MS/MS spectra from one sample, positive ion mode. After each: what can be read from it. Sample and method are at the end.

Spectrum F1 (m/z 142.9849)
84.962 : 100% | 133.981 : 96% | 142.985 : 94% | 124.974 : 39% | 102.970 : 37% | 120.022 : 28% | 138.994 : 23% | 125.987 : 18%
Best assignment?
Likely inorganic or metal-containing ion. Confidence 0.80. tR 1.4 min.

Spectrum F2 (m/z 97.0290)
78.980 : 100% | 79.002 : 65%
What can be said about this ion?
Tentative composition C5H5O2+. Possibly formed in the source. tR 2.0 min.

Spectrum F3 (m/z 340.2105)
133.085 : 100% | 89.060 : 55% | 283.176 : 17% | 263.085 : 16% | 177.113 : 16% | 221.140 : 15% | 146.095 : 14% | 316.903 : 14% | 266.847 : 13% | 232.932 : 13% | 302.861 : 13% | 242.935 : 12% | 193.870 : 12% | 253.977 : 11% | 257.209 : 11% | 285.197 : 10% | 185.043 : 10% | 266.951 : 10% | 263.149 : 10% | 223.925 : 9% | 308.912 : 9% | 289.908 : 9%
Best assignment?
Fragments with one fitting formula: 89.060 C4H9O2+. Often a marker: 89.060 (polyethylene glycol unit); isomers are possible. Ranked ion formulas (unconfirmed): C18H30NO5+ 0.28. tR 3.1 min.

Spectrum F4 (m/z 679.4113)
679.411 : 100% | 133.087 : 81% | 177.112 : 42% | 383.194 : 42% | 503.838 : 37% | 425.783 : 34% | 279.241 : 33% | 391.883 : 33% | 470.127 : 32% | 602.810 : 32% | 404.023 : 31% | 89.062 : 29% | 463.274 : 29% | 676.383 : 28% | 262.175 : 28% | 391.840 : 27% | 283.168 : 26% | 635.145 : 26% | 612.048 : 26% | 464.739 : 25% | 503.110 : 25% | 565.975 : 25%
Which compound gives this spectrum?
Tentative composition C30H63O16+. A better scan would help confirm this. Much of the strong signal is not assigned to this ion. tR 3.1 min.

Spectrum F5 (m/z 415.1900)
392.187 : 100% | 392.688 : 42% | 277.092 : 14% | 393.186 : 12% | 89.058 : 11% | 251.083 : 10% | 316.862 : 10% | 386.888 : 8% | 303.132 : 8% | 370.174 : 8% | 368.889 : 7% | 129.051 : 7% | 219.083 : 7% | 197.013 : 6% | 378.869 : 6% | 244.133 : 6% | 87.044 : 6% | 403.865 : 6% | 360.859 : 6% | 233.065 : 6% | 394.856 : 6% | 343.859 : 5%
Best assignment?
Fragments with one fitting formula: 89.058 C4H9O2+, 87.044 C4H7O2+. tR 3.2 min.

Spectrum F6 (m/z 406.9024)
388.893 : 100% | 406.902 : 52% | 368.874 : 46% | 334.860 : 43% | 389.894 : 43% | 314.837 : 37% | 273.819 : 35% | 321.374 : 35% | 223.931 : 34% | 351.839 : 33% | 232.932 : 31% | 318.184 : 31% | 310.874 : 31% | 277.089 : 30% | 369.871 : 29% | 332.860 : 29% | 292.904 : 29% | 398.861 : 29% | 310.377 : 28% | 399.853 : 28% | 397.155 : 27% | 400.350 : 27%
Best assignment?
Neutral losses: H2O to 388.893. tR 4.2 min.

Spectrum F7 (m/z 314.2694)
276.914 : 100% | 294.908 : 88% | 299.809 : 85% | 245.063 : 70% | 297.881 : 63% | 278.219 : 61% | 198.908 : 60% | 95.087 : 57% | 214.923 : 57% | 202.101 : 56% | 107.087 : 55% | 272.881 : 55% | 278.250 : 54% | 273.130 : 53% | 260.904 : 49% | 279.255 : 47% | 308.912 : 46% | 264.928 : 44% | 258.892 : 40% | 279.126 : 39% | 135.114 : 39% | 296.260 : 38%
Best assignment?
Tentative composition C18H36NO3+. Much of the strong signal is not assigned to this ion. tR 4.5 min.

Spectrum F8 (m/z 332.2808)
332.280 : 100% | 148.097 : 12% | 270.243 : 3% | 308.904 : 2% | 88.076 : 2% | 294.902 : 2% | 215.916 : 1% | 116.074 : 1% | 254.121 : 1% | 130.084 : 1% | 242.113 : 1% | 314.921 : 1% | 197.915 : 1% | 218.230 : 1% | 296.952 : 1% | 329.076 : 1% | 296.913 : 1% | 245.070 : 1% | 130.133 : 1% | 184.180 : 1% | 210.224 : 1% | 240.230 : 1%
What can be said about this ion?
Fragments with one fitting formula: 130.133 C6H16N3+, 88.076 C4H10NO+. tR 4.7 min.

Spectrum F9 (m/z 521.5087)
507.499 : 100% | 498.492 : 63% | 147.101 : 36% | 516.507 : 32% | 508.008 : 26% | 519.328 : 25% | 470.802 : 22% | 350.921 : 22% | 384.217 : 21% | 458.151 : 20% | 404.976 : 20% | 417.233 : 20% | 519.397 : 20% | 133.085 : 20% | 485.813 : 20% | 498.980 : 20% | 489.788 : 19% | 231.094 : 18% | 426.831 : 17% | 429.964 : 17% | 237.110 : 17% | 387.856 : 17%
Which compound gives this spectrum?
Not annotated. tR 5.2 min.

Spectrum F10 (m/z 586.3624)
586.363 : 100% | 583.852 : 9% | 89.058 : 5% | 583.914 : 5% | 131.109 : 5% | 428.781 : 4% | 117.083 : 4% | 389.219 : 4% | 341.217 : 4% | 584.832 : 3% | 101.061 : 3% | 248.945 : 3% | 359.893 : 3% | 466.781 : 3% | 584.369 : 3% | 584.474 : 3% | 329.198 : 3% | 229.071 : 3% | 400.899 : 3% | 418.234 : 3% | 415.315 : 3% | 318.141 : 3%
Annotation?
Fragments with one fitting formula: 131.109 C7H15O2+, 101.061 C5H9O2+, 89.058 C4H9O2+. Often a marker: 89.058 (polyethylene glycol unit); isomers are possible. tR 5.3 min.

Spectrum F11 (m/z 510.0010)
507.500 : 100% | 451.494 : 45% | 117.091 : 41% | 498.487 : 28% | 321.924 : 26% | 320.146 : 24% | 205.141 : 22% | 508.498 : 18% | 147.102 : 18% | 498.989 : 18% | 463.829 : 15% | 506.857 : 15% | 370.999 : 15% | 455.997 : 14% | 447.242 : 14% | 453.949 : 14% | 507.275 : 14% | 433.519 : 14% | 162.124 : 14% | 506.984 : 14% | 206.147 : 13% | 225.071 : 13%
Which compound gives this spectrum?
Unknown. tR 5.4 min.

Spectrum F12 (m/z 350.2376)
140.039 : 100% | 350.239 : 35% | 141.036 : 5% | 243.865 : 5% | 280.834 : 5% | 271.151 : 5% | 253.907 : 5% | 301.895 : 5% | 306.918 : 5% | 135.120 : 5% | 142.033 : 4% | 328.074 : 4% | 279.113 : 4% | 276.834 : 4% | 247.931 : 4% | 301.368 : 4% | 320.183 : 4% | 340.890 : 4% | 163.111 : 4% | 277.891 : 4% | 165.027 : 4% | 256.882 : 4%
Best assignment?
Tentatively 2-[methyl(tetradecanoyl)amino]ethanesulfonic acid, CCCCCCCCCCCCCC(=O)N(C)CCS(=O)(=O)O or a related isomer (C17H35NO4S, [M+H]+). A better scan would help confirm this. Confidence 0.67. tR 5.6 min.
Possible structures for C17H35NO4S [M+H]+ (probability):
- 67% 2-[methyl(tetradecanoyl)amino]ethanesulfonic acid, CCCCCCCCCCCCCC(=O)N(C)CCS(=O)(=O)O
- 33% other
Peak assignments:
- 140.039: C3H10NO3S+
- 141.036: C7H9OS+
- 142.033: C6H8NOS+
- 350.239: precursor

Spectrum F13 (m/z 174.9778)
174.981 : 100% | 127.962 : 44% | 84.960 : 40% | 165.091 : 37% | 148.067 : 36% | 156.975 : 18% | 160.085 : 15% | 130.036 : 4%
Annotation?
Likely inorganic or metal-containing ion. A better scan would help confirm this. Confidence 0.65. tR 6.0 min.

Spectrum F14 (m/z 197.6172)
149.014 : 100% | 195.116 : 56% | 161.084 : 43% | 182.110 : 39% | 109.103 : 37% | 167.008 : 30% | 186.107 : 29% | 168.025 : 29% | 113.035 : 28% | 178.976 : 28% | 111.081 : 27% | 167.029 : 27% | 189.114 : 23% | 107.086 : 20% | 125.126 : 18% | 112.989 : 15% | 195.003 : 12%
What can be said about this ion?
No confident match or formula. tR 6.4 min.

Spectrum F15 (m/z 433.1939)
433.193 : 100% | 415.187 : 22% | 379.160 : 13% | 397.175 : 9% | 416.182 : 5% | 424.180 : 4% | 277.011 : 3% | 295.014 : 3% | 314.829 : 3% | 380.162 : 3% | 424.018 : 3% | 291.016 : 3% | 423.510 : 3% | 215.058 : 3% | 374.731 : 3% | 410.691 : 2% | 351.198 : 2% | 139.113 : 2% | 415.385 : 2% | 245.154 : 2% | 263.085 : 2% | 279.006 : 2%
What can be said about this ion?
Neutral losses: H2O to 415.187, 2 H2O to 397.175, 3 H2O to 379.160. Ranked ion formulas (unconfirmed): C17H29N4O9+ 0.13; C22H29N2O7+ 0.10. tR 6.5 min.

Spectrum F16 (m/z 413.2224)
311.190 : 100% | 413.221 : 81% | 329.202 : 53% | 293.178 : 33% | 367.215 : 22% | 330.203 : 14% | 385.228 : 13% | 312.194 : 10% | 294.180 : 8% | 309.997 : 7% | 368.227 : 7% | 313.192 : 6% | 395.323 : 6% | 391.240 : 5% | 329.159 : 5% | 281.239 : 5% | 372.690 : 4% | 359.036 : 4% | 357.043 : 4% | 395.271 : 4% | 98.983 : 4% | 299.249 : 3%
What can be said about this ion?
Neutral losses: CO to 385.228, CH2O2 to 367.215. Ranked ion formulas (unconfirmed): C19H33N4O4S+ 0.10. tR 6.8 min.

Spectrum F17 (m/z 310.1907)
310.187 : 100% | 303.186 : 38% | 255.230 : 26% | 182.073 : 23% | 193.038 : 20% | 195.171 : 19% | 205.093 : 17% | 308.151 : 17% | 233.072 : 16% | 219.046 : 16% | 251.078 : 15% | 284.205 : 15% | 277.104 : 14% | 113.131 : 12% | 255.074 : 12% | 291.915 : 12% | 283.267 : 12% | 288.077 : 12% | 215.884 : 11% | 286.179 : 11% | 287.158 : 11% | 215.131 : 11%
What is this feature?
Fragments with one fitting formula: 113.131 C8H17+. tR 7.0 min.

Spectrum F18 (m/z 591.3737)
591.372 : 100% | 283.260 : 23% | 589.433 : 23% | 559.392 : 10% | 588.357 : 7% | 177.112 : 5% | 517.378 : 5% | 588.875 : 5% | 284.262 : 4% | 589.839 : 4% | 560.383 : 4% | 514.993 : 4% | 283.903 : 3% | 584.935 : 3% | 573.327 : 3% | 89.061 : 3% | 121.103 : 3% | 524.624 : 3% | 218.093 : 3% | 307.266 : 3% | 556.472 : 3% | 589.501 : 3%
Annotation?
Neutral losses: C2H2O3 to 517.378. Fragments with one fitting formula: 121.103 C9H13+, 89.061 C4H9O2+. tR 7.3 min.

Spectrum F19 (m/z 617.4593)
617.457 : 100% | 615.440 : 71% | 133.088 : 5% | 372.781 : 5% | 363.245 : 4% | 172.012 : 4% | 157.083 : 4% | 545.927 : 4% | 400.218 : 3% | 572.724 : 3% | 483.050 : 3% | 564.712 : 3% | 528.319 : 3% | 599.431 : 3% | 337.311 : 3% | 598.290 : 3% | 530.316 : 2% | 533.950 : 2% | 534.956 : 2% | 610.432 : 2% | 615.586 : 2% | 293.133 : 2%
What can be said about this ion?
Tentative composition C32H66NaO9+. Another ion of the same compound would help confirm this. tR 7.9 min.

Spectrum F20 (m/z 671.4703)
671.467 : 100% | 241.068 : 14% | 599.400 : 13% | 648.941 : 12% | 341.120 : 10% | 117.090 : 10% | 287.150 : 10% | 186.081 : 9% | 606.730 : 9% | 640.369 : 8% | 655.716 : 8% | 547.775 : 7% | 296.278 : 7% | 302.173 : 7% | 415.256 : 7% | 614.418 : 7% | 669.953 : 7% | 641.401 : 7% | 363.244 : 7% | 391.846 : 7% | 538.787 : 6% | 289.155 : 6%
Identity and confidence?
Tentative composition C37H67O10+. A better scan would help confirm this. tR 8.0 min.

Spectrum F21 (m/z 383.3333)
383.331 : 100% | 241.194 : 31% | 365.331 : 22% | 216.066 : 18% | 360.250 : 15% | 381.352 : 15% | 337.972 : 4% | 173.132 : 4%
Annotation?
Tentative composition C27H43O+. A better scan would help confirm this. tR 8.2 min.

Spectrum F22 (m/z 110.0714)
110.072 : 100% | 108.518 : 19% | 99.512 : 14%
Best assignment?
Tentative composition C5H8N3+. A better scan would help confirm this. tR 9.2 min.

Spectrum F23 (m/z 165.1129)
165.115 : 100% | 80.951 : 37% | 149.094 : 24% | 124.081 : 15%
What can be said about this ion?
Tentative composition C8H13N4+. A better scan would help confirm this. tR 9.4 min.

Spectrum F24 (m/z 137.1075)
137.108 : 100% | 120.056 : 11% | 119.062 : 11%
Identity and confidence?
Tentative composition C8H13N2+. A better scan would help confirm this. tR 10.0 min.

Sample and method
Species: Homo sapiens
Acquired on: maXis
Clinical group: healthy
Extract: ethanol-water 1:1
Material: facial skin swab
Method: C18 reverse phase, ESI positive, maXis
Study: Shiseido skin samples
